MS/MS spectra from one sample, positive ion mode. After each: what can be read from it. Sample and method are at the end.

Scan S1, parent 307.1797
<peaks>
113.9614 [2];
131.0804 [7];
133.0936 [2];
146.1063 [6];
147.0516 [5];
148.0610 [3];
161.1315 [81] <C12H17+>;
162.1352 [4];
180.9194 [2];
239.1162 [3] <C15H15N2O+>;
249.8767 [2];
251.8599 [2];
262.0482 [2];
307.1797 [100] <C20H23N2O+ (precursor)>
</peaks>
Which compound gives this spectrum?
Ion formula C20H23N2O+; adduct and structure open. This scan alone may not settle the call. RT = 498 s

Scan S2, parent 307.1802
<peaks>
78.9991 [3];
131.0750 [3];
132.9700 [2];
138.0469 [4];
146.1265 [3];
147.0528 [3];
148.0495 [3];
161.1330 [55] <C12H17+>;
162.1326 [7];
189.9586 [3];
194.9882 [4];
201.9861 [6];
202.0850 [2];
219.9718 [4];
228.8974 [2];
231.0577 [3];
233.0768 [4];
271.0042 [2];
279.2663 [4];
282.8893 [3];
283.9698 [2];
286.0582 [3];
289.9777 [4];
303.9485 [2];
305.1786 [3];
305.2464 [2];
305.3049 [2];
307.1808 [100] <C20H23N2O+ (precursor)>
</peaks>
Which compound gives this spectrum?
Best ion formula, uncertain: C20H23N2O+. Likely class: Diazanaphthalenes. RT = 492 s

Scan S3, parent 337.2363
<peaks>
81.0694 [23] <C6H9+>;
85.0628 [9];
115.0534 [11] <C9H7+>;
119.0836 [20];
125.0974 [11];
133.0685 [13];
162.9019 [9];
173.0561 [8];
184.0961 [11];
185.0983 [5];
199.1380 [10];
217.1432 [20] <C11H21O4+>;
223.1237 [10];
223.1473 [15] <C17H19+>;
251.1570 [9];
255.1121 [8];
264.1923 [9];
273.1919 [11];
291.1961 [100] <C18H27O3+>;
292.1947 [7]
</peaks>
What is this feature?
Best ion formula, uncertain: C20H33O4+. RT = 502 s

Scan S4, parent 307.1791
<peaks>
91.0512 [2];
105.0686 [2];
115.0542 [2];
125.0289 [2];
146.1067 [3];
147.0514 [13];
151.1476 [3];
155.1008 [2];
155.9805 [2];
161.0989 [1];
161.1308 [60] <C12H17+>;
162.1369 [3];
168.0247 [2];
171.0114 [2];
171.1172 [2];
171.9826 [2];
177.0102 [3];
195.1213 [2];
219.9675 [3];
224.0784 [1];
241.9785 [2];
244.9790 [2];
277.8749 [2];
279.8903 [2];
290.0398 [2];
305.1659 [4];
307.1798 [100] <C20H23N2O+ (precursor)>
</peaks>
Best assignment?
Ion formula C20H23N2O+; adduct and structure open. This scan alone may not settle the call. RT = 499 s

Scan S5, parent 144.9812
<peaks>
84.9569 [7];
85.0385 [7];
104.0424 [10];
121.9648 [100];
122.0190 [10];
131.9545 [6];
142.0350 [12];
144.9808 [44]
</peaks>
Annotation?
Reads as inorganic or metal-containing ion. RT = 516 s

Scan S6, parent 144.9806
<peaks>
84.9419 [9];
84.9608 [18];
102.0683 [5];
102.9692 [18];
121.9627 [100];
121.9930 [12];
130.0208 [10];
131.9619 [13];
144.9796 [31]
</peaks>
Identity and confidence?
Reads as inorganic or metal-containing ion. RT = 514 s

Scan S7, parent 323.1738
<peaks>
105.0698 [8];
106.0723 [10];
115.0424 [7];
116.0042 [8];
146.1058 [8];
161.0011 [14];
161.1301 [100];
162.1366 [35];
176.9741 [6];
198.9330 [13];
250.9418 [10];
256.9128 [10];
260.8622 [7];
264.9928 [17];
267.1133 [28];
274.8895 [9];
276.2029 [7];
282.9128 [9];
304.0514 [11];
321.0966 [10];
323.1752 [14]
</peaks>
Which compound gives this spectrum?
Best ion formula, uncertain: C20H23N2O2+. This scan alone may not settle the call. Much of the strong signal is not assigned to this ion. RT = 401 s

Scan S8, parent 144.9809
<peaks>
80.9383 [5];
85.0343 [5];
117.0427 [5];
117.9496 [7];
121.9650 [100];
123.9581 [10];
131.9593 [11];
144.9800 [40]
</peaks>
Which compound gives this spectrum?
Reads as inorganic or metal-containing ion. RT = 518 s

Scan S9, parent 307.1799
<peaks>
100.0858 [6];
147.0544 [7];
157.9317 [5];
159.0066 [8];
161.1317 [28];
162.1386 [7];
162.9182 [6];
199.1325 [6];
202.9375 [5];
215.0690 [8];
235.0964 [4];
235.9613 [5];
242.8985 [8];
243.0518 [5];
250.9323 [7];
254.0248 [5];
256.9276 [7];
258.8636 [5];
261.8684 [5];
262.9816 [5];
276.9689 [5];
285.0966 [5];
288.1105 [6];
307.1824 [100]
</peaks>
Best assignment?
Best ion formula, uncertain: C20H23N2O+. RT = 503 s

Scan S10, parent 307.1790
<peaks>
119.0843 [5] <C9H11+>;
131.0907 [4];
140.9569 [4];
146.1112 [7];
147.0569 [5];
161.1313 [56] <C12H17+>;
215.9310 [3];
220.8973 [4];
234.9853 [4];
267.2005 [4];
275.1174 [4];
307.1797 [100] <C20H23N2O+ (precursor)>
</peaks>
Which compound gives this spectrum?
Ion formula C20H23N2O+; adduct and structure open. This scan alone may not settle the call. RT = 499 s

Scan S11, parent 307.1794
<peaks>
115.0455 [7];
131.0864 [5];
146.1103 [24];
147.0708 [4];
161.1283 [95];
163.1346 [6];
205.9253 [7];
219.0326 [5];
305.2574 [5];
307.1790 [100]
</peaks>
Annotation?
Ion formula C20H23N2O+; adduct and structure open. This scan alone may not settle the call. RT = 500 s

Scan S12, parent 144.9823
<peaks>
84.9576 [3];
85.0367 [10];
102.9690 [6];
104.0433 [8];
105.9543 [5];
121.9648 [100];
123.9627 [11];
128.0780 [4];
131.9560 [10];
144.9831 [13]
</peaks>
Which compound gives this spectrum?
Reads as inorganic or metal-containing ion. RT = 517 s

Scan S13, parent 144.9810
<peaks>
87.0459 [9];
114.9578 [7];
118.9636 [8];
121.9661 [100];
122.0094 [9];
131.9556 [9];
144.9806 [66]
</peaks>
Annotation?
Best ion formula, uncertain: C2H7ClO3P+. This scan alone may not settle the call. Much of the strong signal is not assigned to this ion. RT = 511 s

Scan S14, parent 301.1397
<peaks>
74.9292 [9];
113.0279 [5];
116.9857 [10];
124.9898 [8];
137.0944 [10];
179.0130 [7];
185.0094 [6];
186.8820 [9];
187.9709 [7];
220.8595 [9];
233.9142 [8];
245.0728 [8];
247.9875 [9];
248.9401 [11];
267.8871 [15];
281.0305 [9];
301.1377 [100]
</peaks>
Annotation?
Best ion formula, uncertain: C16H22NaO4+. This scan alone may not settle the call. RT = 470 s

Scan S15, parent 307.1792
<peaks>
121.0976 [7];
133.1020 [7] <C10H13+>;
147.0507 [9];
161.1314 [56] <C12H17+>;
223.1178 [7];
236.8781 [6];
259.9411 [9];
305.1264 [5];
307.1799 [100] <C20H23N2O+ (precursor)>
</peaks>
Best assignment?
Ion formula C20H23N2O+; adduct and structure open. Likely class: Diazanaphthalenes. This scan alone may not settle the call. RT = 500 s

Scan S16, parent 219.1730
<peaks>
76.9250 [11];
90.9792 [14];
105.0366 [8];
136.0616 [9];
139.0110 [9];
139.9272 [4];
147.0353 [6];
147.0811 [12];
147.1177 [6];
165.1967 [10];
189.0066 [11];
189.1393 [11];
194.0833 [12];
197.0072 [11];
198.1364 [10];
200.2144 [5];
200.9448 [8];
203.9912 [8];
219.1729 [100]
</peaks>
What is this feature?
Best ion formula, uncertain: C15H23O+. This scan alone may not settle the call. RT = 455 s

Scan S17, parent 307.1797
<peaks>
115.0730 [1];
131.0849 [5] <C10H11+>;
133.0968 [1];
146.1073 [3];
147.0515 [4];
161.1307 [33] <C12H17+>;
162.1115 [1];
162.1351 [6];
179.0118 [1];
192.9424 [1];
271.9507 [1];
278.1151 [1];
299.8188 [1];
300.8154 [1];
304.9036 [1];
307.1796 [100] <C20H23N2O+ (precursor)>
</peaks>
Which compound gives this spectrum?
Ion formula C20H23N2O+; adduct and structure open. This scan alone may not settle the call. RT = 492 s

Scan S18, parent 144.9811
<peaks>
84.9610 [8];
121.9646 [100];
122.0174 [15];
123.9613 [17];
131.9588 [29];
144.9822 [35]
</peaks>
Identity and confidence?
Reads as inorganic or metal-containing ion. RT = 510 s

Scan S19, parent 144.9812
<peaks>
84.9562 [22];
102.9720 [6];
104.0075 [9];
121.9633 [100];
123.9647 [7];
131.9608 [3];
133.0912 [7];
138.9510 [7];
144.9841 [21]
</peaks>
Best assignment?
Reads as inorganic or metal-containing ion. RT = 518 s

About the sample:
Sample origin: Citrus sinensis
Mass spectrometer: maXis 4G
Study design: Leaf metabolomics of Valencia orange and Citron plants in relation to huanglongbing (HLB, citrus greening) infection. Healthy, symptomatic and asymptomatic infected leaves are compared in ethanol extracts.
Sample: strain: Valencia orange; extract: ethanol; material: leaf
Dataset: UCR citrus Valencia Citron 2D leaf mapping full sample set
